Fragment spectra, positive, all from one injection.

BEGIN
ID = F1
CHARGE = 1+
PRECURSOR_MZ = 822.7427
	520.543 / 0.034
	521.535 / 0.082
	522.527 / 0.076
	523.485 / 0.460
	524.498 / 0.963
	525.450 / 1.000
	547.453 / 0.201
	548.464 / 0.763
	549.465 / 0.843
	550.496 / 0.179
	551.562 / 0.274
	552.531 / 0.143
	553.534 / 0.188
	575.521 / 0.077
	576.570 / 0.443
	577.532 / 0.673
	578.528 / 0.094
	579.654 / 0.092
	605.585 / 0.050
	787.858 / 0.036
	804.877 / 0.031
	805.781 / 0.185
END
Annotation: Tentative composition C51H98NO6+. What was isolated is the M+2 isotope of that ion. Elutes at 1630 s.

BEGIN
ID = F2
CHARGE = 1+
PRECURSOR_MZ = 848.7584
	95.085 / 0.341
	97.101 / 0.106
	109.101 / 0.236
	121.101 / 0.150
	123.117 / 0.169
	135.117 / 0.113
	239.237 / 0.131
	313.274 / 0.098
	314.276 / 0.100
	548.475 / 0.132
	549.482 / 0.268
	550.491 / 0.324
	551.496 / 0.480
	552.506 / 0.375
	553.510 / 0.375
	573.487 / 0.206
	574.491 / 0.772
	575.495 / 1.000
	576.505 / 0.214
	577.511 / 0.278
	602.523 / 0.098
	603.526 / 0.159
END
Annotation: Tentative composition C53H100NO6+. What was isolated is the M+2 isotope of that ion. Elutes at 1632 s.

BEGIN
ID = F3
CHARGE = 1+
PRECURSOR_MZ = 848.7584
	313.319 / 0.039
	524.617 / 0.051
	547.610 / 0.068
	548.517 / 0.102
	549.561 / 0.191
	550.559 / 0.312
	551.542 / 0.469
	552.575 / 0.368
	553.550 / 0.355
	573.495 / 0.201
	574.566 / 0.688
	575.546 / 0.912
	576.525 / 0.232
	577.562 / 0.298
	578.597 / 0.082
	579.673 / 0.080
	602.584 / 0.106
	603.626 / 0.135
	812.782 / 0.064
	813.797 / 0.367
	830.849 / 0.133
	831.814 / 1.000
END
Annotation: Tentative composition C53H100NO6+. What was isolated is the M+2 isotope of that ion. Elutes at 1632 s.

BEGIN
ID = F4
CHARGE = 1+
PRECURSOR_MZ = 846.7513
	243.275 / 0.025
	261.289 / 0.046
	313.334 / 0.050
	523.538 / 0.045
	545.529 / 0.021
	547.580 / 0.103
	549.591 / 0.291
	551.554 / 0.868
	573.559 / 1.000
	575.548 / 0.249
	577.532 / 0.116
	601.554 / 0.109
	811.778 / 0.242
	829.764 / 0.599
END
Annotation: Ion C53H100NO6+, likely [M+NH4]+ of C53H96O6; structure open. A better scan would help confirm this. Elutes at 1634 s.
Fragment ions: 547.580 = C38H75O+; 551.554 = C40H71+; 573.559 = C39H73O2+; 601.554 = C40H73O3+

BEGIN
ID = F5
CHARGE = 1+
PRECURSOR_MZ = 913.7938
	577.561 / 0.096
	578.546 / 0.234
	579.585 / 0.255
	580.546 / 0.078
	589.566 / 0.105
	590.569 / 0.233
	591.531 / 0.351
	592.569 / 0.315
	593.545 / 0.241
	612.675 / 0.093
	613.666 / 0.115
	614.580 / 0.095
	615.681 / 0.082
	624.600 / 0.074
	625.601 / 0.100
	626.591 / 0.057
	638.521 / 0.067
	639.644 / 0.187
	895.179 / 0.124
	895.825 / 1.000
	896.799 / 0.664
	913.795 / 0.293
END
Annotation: Tentative composition C57H105N2O6+. This ion alone may not settle the call. Elutes at 1637 s.

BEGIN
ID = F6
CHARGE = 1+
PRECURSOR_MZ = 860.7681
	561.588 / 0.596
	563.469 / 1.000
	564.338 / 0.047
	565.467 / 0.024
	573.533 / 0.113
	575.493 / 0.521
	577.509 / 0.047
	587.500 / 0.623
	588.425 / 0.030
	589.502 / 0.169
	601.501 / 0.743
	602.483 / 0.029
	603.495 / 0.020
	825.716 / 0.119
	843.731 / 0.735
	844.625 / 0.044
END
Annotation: The ion is C54H102NO6+. Elutes at 1638 s.

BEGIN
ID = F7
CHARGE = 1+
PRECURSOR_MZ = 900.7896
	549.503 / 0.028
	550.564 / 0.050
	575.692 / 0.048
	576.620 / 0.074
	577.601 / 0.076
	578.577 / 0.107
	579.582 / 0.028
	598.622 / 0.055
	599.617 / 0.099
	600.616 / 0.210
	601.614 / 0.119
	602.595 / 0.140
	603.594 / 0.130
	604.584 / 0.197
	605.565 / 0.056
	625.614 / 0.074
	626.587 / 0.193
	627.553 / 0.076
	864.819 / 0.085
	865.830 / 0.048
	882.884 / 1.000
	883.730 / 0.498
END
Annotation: Tentative composition C57H104NO6+. What was isolated is the M+2 isotope of that ion. Elutes at 1638 s.

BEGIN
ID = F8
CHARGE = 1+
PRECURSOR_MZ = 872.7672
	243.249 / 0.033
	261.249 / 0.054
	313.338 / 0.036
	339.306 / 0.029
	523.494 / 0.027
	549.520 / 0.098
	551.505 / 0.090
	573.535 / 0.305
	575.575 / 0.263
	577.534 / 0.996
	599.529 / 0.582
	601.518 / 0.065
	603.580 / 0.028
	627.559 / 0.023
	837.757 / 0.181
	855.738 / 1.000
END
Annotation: Tentative composition C55H102NO6+. Elutes at 1640 s.

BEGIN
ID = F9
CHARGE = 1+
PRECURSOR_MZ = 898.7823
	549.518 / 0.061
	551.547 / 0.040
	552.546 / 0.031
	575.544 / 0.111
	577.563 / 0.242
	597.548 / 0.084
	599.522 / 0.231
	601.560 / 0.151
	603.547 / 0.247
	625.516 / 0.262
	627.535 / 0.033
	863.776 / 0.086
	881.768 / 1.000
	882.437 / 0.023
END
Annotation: The ion is C57H104NO6+. Elutes at 1640 s.

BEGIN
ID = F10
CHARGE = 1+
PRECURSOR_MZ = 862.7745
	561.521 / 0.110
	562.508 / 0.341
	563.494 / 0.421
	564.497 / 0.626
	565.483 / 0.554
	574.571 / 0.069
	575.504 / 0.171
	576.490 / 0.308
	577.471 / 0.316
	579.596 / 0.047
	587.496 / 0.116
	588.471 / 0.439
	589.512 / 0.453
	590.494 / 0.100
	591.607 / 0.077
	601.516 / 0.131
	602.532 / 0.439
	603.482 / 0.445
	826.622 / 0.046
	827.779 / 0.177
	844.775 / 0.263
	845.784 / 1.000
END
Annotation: Tentative composition C54H102NO6+. What was isolated is the M+2 isotope of that ion. Elutes at 1641 s.

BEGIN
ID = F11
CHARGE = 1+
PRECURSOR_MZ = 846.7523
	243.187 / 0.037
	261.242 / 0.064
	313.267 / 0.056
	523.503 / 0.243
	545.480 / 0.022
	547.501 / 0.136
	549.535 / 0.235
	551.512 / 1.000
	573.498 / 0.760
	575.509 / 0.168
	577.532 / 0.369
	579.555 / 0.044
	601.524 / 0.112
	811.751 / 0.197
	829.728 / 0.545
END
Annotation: The ion is C53H100NO6+. A better scan would help confirm this. Elutes at 1643 s.

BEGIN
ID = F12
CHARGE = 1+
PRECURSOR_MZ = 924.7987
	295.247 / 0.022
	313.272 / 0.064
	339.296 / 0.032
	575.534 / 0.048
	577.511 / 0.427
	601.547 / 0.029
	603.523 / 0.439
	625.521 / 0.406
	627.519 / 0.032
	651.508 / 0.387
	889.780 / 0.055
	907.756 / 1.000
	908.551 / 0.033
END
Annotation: The ion is C59H106NO6+. A better scan would help confirm this. Elutes at 1645 s.

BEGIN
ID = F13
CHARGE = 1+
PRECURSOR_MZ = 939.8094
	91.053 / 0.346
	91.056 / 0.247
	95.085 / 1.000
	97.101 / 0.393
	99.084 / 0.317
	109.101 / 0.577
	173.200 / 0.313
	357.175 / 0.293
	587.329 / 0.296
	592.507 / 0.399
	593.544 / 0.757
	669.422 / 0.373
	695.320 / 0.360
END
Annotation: Tentative composition C59H107N2O6+. This ion alone may not settle the call. Elutes at 1645 s.

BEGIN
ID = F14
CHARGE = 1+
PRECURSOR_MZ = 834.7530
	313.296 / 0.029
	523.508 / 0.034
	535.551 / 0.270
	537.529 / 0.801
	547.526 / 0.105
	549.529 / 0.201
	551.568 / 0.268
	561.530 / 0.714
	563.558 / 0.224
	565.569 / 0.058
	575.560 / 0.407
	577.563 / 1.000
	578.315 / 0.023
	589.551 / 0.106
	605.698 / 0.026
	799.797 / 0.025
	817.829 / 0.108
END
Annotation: The ion is C52H100NO6+. A better scan would help confirm this. Elutes at 1646 s.

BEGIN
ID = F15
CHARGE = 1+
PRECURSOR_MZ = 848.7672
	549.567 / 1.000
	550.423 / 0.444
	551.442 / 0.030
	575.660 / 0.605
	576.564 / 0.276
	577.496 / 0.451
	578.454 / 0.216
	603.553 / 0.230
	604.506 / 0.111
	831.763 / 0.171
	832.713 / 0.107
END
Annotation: Tentative composition C53H102NO6+. Elutes at 1647 s.

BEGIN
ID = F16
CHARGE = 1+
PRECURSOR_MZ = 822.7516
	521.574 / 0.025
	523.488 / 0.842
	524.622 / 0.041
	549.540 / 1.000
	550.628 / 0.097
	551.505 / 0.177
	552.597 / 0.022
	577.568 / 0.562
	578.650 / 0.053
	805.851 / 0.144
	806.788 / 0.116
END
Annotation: Tentative composition C51H100NO6+. Elutes at 1648 s.

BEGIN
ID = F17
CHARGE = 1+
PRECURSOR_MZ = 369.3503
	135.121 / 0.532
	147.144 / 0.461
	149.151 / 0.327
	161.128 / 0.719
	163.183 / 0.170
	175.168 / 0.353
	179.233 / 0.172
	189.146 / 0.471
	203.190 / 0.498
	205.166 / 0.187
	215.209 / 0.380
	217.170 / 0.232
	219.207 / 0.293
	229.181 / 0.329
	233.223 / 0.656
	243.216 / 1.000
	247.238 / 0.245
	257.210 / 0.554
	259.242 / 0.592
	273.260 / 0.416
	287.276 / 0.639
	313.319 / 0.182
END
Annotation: The ion is C27H45+. A better scan would help confirm this. Much of the strong signal is not assigned to this ion. Elutes at 1650 s.

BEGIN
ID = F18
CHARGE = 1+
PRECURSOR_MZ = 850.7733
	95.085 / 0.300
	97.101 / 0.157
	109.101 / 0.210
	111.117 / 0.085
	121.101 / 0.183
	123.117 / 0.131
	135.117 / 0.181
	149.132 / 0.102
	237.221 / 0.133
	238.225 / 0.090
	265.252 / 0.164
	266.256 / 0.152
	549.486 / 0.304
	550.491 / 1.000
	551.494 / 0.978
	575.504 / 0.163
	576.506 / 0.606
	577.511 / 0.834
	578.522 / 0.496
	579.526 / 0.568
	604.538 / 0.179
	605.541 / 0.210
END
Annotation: The ion is C53H102NO6+. What was isolated is the M+2 isotope of that ion. Elutes at 1650 s.

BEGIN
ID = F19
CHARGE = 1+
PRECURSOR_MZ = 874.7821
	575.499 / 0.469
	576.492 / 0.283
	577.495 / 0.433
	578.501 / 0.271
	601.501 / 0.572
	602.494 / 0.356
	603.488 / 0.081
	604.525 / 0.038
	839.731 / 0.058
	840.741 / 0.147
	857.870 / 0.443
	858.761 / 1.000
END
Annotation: The ion is C55H104NO6+. Elutes at 1651 s.

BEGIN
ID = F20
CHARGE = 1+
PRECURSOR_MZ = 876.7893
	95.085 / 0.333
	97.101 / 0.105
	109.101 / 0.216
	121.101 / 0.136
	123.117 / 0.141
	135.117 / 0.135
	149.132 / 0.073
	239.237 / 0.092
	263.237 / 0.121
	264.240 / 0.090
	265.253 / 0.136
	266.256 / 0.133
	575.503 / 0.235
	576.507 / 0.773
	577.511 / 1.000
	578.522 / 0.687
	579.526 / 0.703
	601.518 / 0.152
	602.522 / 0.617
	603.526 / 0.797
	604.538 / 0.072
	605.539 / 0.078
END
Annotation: The ion is C55H104NO6+. What was isolated is the M+2 isotope of that ion. Elutes at 1652 s.

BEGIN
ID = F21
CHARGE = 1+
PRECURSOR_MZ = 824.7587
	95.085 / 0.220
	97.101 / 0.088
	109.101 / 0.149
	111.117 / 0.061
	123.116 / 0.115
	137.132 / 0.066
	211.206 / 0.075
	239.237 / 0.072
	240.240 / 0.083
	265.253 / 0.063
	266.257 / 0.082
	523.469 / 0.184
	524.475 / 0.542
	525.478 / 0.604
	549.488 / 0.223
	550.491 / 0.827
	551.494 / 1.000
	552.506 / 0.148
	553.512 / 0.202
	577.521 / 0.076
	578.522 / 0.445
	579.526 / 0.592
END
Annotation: Tentative composition C51H100NO6+. What was isolated is the M+2 isotope of that ion. Elutes at 1652 s.

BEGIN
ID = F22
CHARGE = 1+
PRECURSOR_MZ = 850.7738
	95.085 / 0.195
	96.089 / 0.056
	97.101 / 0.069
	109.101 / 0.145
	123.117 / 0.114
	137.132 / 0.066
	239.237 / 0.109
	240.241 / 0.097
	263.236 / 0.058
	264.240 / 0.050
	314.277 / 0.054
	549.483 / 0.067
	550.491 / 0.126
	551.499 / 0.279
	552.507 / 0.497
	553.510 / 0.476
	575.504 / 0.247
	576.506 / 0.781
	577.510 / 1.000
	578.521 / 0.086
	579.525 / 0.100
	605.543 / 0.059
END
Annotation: The ion is C53H102NO6+. What was isolated is the M+2 isotope of that ion. Elutes at 1657 s.

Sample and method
Source: Homo sapiens
Sample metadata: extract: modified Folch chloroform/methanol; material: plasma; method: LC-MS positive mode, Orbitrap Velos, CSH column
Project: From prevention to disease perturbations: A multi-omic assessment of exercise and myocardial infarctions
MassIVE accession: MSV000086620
